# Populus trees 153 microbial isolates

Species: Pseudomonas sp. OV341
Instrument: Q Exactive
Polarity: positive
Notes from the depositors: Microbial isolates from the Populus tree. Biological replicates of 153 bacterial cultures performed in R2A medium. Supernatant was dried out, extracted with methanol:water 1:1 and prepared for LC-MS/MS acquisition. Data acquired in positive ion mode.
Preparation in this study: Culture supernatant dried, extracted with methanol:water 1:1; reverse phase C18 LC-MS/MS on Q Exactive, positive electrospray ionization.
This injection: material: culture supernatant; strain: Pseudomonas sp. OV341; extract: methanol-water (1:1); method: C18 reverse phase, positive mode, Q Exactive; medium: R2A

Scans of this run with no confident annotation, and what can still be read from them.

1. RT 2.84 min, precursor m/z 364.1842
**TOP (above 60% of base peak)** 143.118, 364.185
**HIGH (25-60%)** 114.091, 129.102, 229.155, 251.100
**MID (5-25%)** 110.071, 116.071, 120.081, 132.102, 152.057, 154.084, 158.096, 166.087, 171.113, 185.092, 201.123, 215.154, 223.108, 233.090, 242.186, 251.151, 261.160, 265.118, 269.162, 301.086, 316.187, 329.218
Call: Likely formula C16H27N3O5 ([M+Na]+, ion C16H27N3NaO5+). This scan alone may not settle the call. (p = 0.75).
Assigned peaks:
110.071: C5H8N3+
114.091: C6H12NO+
116.071: C5H10NO2+
132.102: C6H14NO2+
143.118: C7H15N2O+
154.084: C6H13NNaO2+
158.096: C11H12N+
166.087: C9H12NO2+ (C7H15N2NaO3 lost)
171.113: C8H15N2O2+ (C8H12NNaO3 lost)
185.092: C8H13N2O3+ (C8H14NNaO2 lost)
201.123: C9H17N2O3+ (C7H10NNaO2 lost)
215.154: C14H19N2+ (C2H8NNaO5 lost)
223.108: C11H15N2O3+ (C5H12NNaO2 lost)
229.155: C11H21N2O3+ (C5H6NNaO2 lost)
233.090: C10H14N2NaO3+ (C6H13NO2 lost)
242.186: C12H24N3O2+ (C4H3NaO3 lost)
251.100: C10H16N2NaO4+ (C6H11NO lost)
261.160: C15H21N2O2+ (CH6NNaO3 lost)
265.118: C13H17N2O4+ (C3H10NNaO lost)
269.162: C15H22N2NaO+ (CH5NO4 lost)
316.187: C14H26N3O5+ (C2HNa lost)
364.185: C16H27N3NaO5+ precursor

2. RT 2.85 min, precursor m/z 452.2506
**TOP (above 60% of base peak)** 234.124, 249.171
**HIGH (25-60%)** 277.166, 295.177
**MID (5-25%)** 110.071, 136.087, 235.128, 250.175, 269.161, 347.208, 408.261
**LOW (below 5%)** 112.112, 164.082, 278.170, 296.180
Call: Ion formula probably C21H34N5O6+. (p = 0.60).
Assigned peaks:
110.071: C5H8N3+
136.087: C7H10N3+
164.082: C8H10N3O+
234.124: C12H16N3O2+
249.171: C13H21N4O+
269.161: C12H21N4O3+ (C9H13NO3 lost)
277.166: C14H21N4O2+ (C7H13NO4 lost)
295.177: C14H23N4O3+ (C7H11NO3 lost)
347.208: C18H27N4O3+ (C3H7NO3 lost)
408.261: C20H34N5O4+ (CO2 lost)

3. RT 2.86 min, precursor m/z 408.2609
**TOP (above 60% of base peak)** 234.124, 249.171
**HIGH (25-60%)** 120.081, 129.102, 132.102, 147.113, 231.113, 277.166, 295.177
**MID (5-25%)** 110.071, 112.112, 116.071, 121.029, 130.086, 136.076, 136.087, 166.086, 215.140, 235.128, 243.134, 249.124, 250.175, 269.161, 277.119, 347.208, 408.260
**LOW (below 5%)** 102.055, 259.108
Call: Likely formula C20H33N5O4 ([M+H]+, ion C20H34N5O4+). (p = 0.84).
Assigned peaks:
102.055: C4H8NO2+
110.071: C5H8N3+
112.112: C7H14N+
116.071: C5H10NO2+
121.029: C7H5O2+
130.086: C6H12NO2+
132.102: C6H14NO2+
136.076: C8H10NO+
136.087: C7H10N3+
147.113: C6H15N2O2+
166.086: C9H12NO2+
215.140: C10H19N2O3+ (C10H15N3O lost)
231.113: C13H15N2O2+ (C7H19N3O2 lost)
234.124: C12H16N3O2+ (C8H18N2O2 lost)
243.134: C11H19N2O4+ (C9H15N3 lost)
249.124: C13H17N2O3+ (C7H17N3O lost)
249.171: C13H21N4O+ (C7H13NO3 lost)
269.161: C12H21N4O3+ (C8H13NO lost)
277.119: C14H17N2O4+ (C6H17N3 lost)
277.166: C14H21N4O2+ (C6H13NO2 lost)
295.177: C14H23N4O3+ (C6H11NO lost)
347.208: C18H27N4O3+ (C2H7NO lost)
408.260: C20H34N5O4+ precursor

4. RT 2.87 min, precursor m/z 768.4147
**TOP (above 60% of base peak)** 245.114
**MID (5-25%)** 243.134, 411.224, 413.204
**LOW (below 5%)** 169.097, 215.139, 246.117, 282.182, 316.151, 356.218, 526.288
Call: Ion formula probably C35H58N7O12+. (p = 0.71).
Assigned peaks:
169.097: C8H13N2O2+
243.134: C11H19N2O4+
245.114: C10H17N2O5+
282.182: C14H24N3O3+

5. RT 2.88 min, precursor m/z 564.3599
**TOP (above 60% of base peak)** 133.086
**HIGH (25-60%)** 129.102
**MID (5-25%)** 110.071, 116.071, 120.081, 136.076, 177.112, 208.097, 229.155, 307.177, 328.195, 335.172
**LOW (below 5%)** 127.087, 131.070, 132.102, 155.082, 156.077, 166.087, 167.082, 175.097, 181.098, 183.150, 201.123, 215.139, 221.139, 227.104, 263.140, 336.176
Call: [M+NH4]+ of C24H50O13, probably dodecaethylene glycol, OCCOCCOCCOCCOCCOCCOCCOCCOCCOCCOCCOCCO. Class: Organooxygen compounds. (p = 0.84).
Assigned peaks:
131.070: C6H11O3+
133.086: C6H13O3+ (*CCOCCOCCO)
166.087: C9H12NO2+
177.112: C8H17O4+ (*CCOCCOCCOCCO)
208.097: C11H14NO3+
221.139: C10H21O5+ (*CCOCCOCCOCCOCCO)
Candidates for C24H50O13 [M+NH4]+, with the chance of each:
dodecaethylene glycol, OCCOCCOCCOCCOCCOCCOCCOCCOCCOCCOCCOCCO (0.84)
other (0.16)

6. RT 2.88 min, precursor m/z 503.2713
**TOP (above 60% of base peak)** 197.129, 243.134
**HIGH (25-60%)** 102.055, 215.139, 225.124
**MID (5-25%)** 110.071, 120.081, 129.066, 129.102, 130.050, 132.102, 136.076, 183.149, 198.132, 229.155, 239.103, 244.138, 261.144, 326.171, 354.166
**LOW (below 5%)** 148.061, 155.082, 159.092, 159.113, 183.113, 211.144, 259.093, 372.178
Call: Likely formula C22H38N4O9 ([M+H]+, ion C22H39N4O9+). This scan alone may not settle the call. (p = 0.80).
Assigned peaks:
102.055: C4H8NO2+
110.071: C5H8N3+
129.066: C5H9N2O2+
130.050: C5H8NO3+
132.102: C6H14NO2+
136.076: C8H10NO+
148.061: C5H10NO4+
155.082: C7H11N2O2+
159.092: C10H11N2+
183.149: C10H19N2O+
197.129: C10H17N2O2+
215.139: C10H19N2O3+
225.124: C11H17N2O3+
229.155: C11H21N2O3+
239.103: C11H15N2O4+
243.134: C11H19N2O4+
261.144: C11H21N2O5+
326.171: C15H24N3O5+ (C7H15NO4 lost)
354.166: C16H24N3O6+ (C6H15NO3 lost)
372.178: C16H26N3O7+ (C6H13NO2 lost)

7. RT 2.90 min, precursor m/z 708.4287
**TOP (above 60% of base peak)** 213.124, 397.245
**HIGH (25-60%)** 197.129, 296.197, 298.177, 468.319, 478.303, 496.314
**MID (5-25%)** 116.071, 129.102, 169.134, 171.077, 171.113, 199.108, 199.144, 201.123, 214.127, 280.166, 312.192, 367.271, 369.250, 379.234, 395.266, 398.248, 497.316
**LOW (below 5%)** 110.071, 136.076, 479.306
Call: Likely CC(C)C(NC(=O)C(NC(=O)C1CCCN1C(=O)C(N)C(C)O)C(C)C)C(=O)NC(C(=O)N1CCCC1C(=O)N1CCCC1C(=O)O)C(C)C or a close isomer (C34H57N7O9, [M+H]+). Class: Polypeptides. (p = 0.80).
Assigned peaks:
110.071: C5H8N3+
116.071: C5H10NO2+
136.076: C8H10NO+
169.134: C9H17N2O+
171.077: C7H11N2O3+
171.113: C8H15N2O2+
197.129: C10H17N2O2+
199.108: C9H15N2O3+
199.144: C10H19N2O2+
201.123: C9H17N2O3+
213.124: C10H17N2O3+
280.166: C14H22N3O3+
296.197: C15H26N3O3+
367.271: C19H35N4O3+
369.250: C18H33N4O4+
496.314: C24H42N5O6+
Candidates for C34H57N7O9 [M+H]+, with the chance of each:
CC(C)C(NC(=O)C(NC(=O)C1CCCN1C(=O)C(N)C(C)O)C(C)C)C(=O)NC(C(=O)N1CCCC1C(=O)N1CCCC1C(=O)O)C(C)C (0.80)
other (0.20)

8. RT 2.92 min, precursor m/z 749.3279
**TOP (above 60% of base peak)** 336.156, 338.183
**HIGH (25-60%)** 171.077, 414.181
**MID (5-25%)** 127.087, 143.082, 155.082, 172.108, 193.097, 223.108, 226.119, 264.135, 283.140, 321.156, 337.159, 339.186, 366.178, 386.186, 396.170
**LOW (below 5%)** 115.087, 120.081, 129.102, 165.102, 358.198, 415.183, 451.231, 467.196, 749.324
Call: By mass alone: 172.108 C7H14N3O2+, 171.077 C7H11N2O3+, 155.082 C7H11N2O2+, 143.082 C6H11N2O2+, 127.087 C6H11N2O+.

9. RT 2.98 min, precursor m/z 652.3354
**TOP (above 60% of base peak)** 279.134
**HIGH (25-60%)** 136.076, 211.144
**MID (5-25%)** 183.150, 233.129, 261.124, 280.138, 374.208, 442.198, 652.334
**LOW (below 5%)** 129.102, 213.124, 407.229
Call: Tentatively CC(C)CC(N)C(=O)N1CCCC1C(=O)NC(Cc1ccc(O)cc1)C(=O)N1CCCC1C(=O)NC(Cc1ccc(O)cc1)C(=O)O or a related isomer (C34H45N5O8, [M+H]+). (p = 0.51).
Assigned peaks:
136.076: C8H10NO+
183.150: C10H19N2O+
211.144: C11H19N2O2+
233.129: C13H17N2O2+
261.124: C14H17N2O3+
279.134: C14H19N2O4+
374.208: C20H28N3O4+
407.229: C20H31N4O5+
442.198: C23H28N3O6+
652.334: C34H46N5O8+ precursor
Candidates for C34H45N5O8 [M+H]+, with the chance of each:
CC(C)CC(N)C(=O)N1CCCC1C(=O)NC(Cc1ccc(O)cc1)C(=O)N1CCCC1C(=O)NC(Cc1ccc(O)cc1)C(=O)O (0.24)
CCC(C)C(N)C(=O)N1CCCC1C(=O)NC(Cc1ccc(O)cc1)C(=O)N1CCCC1C(=O)NC(Cc1ccc(O)cc1)C(=O)O (in silico) (0.04)
other (0.72)

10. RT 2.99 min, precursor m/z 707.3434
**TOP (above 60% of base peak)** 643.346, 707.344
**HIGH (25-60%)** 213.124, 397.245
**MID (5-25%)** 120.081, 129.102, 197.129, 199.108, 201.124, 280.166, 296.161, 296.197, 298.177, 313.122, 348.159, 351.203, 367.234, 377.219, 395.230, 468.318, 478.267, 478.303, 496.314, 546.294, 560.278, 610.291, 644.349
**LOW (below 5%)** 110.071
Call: No annotation.

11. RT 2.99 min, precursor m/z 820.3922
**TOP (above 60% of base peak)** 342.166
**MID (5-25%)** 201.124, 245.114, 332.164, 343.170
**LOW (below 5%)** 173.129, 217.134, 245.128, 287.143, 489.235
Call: Ion formula probably C38H58N7O11S+. (p = 0.72).
Assigned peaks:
201.124: C9H17N2O3+
245.114: C10H17N2O5+

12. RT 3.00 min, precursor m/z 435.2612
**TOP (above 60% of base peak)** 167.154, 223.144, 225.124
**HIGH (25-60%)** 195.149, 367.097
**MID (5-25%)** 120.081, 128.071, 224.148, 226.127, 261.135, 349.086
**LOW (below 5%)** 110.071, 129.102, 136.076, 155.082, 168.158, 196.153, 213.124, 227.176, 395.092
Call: Likely formula C22H34N4O5 ([M+H]+, ion C22H35N4O5+). (p = 0.81).
Assigned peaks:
128.071: C6H10NO2+
167.154: C10H19N2+
195.149: C11H19N2O+
213.124: C10H17N2O3+
223.144: C12H19N2O2+
225.124: C11H17N2O3+
261.135: C13H17N4O2+ (C9H18O3 lost)

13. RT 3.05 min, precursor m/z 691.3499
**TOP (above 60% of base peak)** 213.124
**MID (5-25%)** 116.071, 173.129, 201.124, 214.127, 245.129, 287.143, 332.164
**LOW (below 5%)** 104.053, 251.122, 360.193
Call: Ion formula probably C33H51N6O8S+. Class: Polypeptides. (p = 0.89).
Assigned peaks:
116.071: C5H10NO2+
173.129: C8H17N2O2+
201.124: C9H17N2O3+
213.124: C10H17N2O3+
245.129: C14H17N2O2+
251.122: C13H19N2OS+

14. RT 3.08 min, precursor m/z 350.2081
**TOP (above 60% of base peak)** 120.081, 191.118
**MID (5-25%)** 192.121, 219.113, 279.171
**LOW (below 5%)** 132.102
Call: Tentatively Ala-Phe-Leu, CC(C)CC(NC(=O)C(Cc1ccccc1)NC(=O)C(C)N)C(=O)O or a related isomer (C18H27N3O4, [M+H]+). (p = 0.51).
Assigned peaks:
132.102: C6H14NO2+
191.118: C11H15N2O+ (C7H13NO3 lost)
219.113: C12H15N2O2+ (C6H13NO2 lost)
279.171: C15H23N2O3+ (C3H5NO lost)
Candidates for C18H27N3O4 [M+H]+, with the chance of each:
Ala-Phe-Leu, CC(C)CC(NC(=O)C(Cc1ccccc1)NC(=O)C(C)N)C(=O)O (0.11)
Ala-Phe-Ile, CCC(C)C(NC(=O)C(Cc1ccccc1)NC(=O)C(C)N)C(=O)O (0.06)
other (0.83)

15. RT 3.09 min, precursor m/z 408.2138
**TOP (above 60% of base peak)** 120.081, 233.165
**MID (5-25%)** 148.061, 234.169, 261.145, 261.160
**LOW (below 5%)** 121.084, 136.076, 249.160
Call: Tentatively Phe-Leu-Glu, CC(C)CC(NC(=O)C(N)Cc1ccccc1)C(=O)NC(CCC(=O)O)C(=O)O or a related isomer (C20H29N3O6, [M+H]+). Class: Polypeptides. (p = 0.53).
Assigned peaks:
148.061: C5H10NO4+
233.165: C14H21N2O+ (C6H9NO5 lost)
261.145: C11H21N2O5+ (C9H9NO lost)
261.160: C15H21N2O2+ (C5H9NO4 lost)
Candidates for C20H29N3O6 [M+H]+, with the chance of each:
Phe-Leu-Glu, CC(C)CC(NC(=O)C(N)Cc1ccccc1)C(=O)NC(CCC(=O)O)C(=O)O (0.15)
Phe-Ile-Glu, CCC(C)C(NC(=O)C(N)Cc1ccccc1)C(=O)NC(CCC(=O)O)C(=O)O (0.11)
Ile-Phe-Glu, CCC(C)C(N)C(=O)NC(Cc1ccccc1)C(=O)NC(CCC(=O)O)C(=O)O (0.03)
other (0.71)

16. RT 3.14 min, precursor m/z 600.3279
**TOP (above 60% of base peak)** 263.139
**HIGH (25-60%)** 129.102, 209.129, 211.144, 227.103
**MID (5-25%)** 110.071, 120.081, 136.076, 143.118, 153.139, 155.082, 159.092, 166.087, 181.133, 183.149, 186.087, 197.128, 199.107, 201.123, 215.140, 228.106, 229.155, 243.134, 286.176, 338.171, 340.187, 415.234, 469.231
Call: By mass alone: 159.092 C10H11N2+, 155.082 C7H11N2O2+, 153.139 C9H17N2+, 143.118 C7H15N2O+, 136.076 C8H10NO+, 110.071 C5H8N3+. Possible markers: 110.071 (histidine immonium). Formula candidates: C32H46N3O8+, score 0.49.

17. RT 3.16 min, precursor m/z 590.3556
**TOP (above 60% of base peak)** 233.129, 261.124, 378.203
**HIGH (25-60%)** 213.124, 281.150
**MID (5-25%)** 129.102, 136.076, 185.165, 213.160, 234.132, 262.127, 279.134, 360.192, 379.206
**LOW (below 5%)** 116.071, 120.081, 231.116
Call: Likely formula C30H47N5O7 ([M+H]+, ion C30H48N5O7+). Class: Polypeptides. (p = 0.90).
Assigned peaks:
136.076: C8H10NO+
185.165: C10H21N2O+
213.124: C10H17N2O3+
213.160: C11H21N2O2+
233.129: C13H17N2O2+
261.124: C14H17N2O3+
279.134: C14H19N2O4+
281.150: C14H21N2O4+
360.192: C19H26N3O4+
378.203: C19H28N3O5+

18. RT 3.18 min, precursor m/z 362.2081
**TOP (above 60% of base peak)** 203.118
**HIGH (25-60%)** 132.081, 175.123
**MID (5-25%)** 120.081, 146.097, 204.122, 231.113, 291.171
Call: Likely formula C19H27N3O4 ([M+H]+, ion C19H28N3O4+). (p = 0.88).
Assigned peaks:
132.081: C9H10N+
146.097: C10H12N+
175.123: C11H15N2+ (C8H13NO4 lost)
203.118: C12H15N2O+ (C7H13NO3 lost)
231.113: C13H15N2O2+ (C6H13NO2 lost)
291.171: C16H23N2O3+ (C3H5NO lost)

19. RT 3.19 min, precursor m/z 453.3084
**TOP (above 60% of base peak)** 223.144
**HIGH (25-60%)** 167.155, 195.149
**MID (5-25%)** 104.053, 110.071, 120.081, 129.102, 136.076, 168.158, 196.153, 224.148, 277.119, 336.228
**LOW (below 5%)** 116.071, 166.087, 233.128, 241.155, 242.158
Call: Ion formula probably C23H41N4O5+. (p = 0.86).
Assigned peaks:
110.071: C5H8N3+
136.076: C8H10NO+
167.155: C10H19N2+
195.149: C11H19N2O+
223.144: C12H19N2O2+
336.228: C18H30N3O3+ (C5H11NO2 lost)
